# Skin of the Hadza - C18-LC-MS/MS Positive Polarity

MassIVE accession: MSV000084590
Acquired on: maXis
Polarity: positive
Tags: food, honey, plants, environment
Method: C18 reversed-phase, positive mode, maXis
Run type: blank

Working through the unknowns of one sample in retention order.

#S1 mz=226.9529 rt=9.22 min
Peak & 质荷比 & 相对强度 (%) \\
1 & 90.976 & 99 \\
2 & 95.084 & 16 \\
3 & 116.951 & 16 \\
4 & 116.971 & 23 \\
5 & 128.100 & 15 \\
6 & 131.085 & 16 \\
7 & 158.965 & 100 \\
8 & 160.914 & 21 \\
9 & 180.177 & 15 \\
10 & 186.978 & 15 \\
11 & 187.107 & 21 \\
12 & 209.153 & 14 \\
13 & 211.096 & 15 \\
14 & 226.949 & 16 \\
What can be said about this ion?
Reads as inorganic or metal-containing ion. This scan alone may not settle the call.

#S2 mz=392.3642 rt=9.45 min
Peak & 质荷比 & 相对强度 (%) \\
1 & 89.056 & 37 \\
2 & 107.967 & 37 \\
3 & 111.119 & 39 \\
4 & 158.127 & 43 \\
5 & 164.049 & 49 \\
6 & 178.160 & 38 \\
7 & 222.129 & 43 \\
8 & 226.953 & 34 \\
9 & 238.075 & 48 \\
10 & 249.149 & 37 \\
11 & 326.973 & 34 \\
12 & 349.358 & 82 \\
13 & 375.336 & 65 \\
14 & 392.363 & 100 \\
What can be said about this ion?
Best ion formula, uncertain: C24H46N3O+. Some main peaks are unassigned, so the spectrum may be mixed.

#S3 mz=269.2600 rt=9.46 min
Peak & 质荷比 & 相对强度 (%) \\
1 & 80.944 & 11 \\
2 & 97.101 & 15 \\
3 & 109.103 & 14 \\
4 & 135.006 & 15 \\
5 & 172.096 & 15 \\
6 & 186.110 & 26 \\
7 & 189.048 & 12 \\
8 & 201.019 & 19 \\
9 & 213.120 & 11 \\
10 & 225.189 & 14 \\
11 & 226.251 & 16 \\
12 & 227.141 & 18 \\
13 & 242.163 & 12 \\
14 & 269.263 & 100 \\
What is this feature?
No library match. Formula: undetermined. By mass alone: 109.103 C8H13+, 97.101 C7H13+.

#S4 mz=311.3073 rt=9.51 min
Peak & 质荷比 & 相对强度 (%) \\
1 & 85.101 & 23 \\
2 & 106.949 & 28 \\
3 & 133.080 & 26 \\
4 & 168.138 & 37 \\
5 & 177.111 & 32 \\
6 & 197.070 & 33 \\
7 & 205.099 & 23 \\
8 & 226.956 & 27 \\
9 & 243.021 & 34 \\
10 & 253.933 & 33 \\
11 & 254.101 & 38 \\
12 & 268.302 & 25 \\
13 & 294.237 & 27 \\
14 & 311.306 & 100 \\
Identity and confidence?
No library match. Formula: undetermined. Mass differences fit HNCO to 268.302. By mass alone: 85.101 C6H13+.

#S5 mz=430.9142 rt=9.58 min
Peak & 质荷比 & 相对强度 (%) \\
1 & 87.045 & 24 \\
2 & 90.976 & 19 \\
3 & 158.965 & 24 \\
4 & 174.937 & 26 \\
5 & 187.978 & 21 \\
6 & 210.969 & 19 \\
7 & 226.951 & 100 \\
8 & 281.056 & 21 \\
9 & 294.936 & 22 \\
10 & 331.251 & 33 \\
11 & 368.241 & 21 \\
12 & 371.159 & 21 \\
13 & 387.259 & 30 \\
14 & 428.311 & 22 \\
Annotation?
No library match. Formula: undetermined. By mass alone: 87.045 C4H7O2+.

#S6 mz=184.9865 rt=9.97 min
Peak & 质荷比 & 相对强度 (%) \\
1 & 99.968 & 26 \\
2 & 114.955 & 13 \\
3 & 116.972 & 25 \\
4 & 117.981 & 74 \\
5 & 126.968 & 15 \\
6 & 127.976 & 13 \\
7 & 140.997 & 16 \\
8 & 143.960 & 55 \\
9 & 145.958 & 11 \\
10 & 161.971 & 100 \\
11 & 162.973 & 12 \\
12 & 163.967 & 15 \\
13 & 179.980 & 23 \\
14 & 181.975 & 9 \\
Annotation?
Reads as inorganic or metal-containing ion.
